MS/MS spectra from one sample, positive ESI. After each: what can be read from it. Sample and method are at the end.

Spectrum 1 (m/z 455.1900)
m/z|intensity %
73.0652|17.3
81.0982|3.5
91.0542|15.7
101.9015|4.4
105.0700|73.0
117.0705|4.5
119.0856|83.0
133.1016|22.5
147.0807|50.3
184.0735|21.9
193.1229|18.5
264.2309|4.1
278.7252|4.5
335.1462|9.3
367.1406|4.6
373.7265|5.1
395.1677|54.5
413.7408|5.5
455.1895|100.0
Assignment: Likely formula C20H32O10 ([M+Na]+, ion C20H32NaO10+). Retention 296 s.
Annotated peaks: 455.1895 = C20H32NaO10+ precursor; 395.1677 = C18H28NaO8+ (C2H4O2 lost); 367.1406 = C18H23O8+ (C2H9NaO2 lost); 335.1462 = C16H24NaO6+; 193.1229 = C12H17O2+; 184.0735 = C9H12O4+•; 147.0807 = C10H11O+; 133.1016 = C10H13+; 119.0856 = C9H11+; 117.0705 = C9H9+; 105.0700 = C8H9+; 91.0542 = C7H7+; 73.0652 = C4H9O+

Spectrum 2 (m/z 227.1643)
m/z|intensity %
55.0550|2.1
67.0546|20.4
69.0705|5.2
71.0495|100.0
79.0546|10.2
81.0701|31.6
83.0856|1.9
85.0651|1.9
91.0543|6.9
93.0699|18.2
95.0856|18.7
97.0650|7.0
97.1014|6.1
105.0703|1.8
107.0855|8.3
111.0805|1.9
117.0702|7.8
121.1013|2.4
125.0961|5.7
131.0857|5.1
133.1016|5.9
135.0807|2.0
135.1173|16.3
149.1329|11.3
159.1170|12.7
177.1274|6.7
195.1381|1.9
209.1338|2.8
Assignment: Tentatively the lipid FA 12:2;O methyl ester (C13H22O3, [M+H]+). Retention 297 s.
Annotated peaks: 177.1274 = C12H17O+ (CH6O2 lost); 159.1170 = C12H15+ (CH8O3 lost); 149.1329 = C11H17+ (C2H6O3 lost); 135.1173 = C10H15+ (C3H8O3 lost); 133.1016 = C10H13+ (C3H10O3 lost); 131.0857 = C10H11+ (C3H12O3 lost); 125.0961 = C8H13O+; 117.0702 = C9H9+; 107.0855 = C8H11+; 97.1014 = C7H13+; 97.0650 = C6H9O+; 95.0856 = C7H11+; 93.0699 = C7H9+; 91.0543 = C7H7+; 81.0701 = C6H9+; 79.0546 = C6H7+; 71.0495 = C4H7O+; 69.0705 = C5H9+; 67.0546 = C5H7+

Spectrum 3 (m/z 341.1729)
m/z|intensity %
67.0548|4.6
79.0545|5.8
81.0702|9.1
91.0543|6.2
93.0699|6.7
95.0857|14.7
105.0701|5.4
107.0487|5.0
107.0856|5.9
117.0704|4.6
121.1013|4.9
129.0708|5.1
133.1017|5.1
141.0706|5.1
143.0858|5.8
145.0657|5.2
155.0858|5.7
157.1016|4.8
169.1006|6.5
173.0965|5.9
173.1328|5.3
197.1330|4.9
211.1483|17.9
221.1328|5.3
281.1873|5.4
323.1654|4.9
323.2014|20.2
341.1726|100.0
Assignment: Ion formula probably C19H26NaO4+. Retention 298 s.
Chance of each structure for C19H26O4 [M+Na]+: CC12CCC3C(CC=C4CC(O)CCC43C=O)C1CC(O)C2=O (7%); CC12CCC3C(C(=O)C=C4CC(O)CCC43C)C1CC(O)C2=O (3%); something else (90%)
Annotated peaks: 341.1726 = C19H26NaO4+ precursor; 221.1328 = C17H17+; 211.1483 = C16H19+; 197.1330 = C15H17+; 173.1328 = C13H17+; 173.0965 = C12H13O+; 169.1006 = C13H13+; 157.1016 = C12H13+; 155.0858 = C12H11+; 145.0657 = C10H9O+; 143.0858 = C11H11+; 141.0706 = C11H9+; 133.1017 = C10H13+; 129.0708 = C10H9+; 121.1013 = C9H13+; 117.0704 = C9H9+; 107.0856 = C8H11+; 107.0487 = C7H7O+; 105.0701 = C8H9+; 95.0857 = C7H11+; 93.0699 = C7H9+; 91.0543 = C7H7+; 81.0702 = C6H9+; 79.0545 = C6H7+; 67.0548 = C5H7+

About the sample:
Organism or sample type: Mus musculus
Acquired on: Q Exactive
Preparation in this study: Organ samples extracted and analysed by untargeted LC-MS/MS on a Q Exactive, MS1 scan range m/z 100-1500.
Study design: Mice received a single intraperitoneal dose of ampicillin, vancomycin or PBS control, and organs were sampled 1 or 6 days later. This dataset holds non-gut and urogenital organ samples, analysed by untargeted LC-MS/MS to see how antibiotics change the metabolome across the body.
Material: heart
Sex: female
Title: ABX 3D Mouse Plates 22-28
